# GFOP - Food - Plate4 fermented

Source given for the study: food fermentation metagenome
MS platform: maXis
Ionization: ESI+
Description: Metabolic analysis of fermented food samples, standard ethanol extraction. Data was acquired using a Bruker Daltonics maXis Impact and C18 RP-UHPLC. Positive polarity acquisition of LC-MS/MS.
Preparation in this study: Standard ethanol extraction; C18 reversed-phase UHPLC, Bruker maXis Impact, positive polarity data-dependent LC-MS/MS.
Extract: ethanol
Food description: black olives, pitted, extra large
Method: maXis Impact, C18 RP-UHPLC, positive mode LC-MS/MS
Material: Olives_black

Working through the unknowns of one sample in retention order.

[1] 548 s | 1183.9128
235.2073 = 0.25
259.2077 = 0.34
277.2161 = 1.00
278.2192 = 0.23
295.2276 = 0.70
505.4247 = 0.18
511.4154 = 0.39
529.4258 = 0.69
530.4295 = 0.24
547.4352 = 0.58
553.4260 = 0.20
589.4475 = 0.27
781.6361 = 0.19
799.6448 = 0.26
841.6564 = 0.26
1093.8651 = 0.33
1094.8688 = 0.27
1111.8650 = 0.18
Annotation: Unknown.

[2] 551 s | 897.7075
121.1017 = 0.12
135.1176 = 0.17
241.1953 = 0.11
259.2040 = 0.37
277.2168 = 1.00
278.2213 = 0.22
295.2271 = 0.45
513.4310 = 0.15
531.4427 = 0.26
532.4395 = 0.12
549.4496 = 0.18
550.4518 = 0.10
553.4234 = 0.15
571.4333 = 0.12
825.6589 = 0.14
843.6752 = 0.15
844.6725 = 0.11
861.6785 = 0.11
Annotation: Neutral losses: 3 H2O to 843.6752. Low-mass fragments fit 135.1176 C10H15+, 121.1017 C9H13+.

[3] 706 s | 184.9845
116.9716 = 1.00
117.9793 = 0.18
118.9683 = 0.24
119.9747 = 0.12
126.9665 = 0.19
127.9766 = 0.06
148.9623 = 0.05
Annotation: Likely inorganic or metal-containing ion. Confidence 0.80.

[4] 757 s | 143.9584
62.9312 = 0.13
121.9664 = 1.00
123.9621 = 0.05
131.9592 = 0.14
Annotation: Likely inorganic or metal-containing ion. Confidence 0.80.
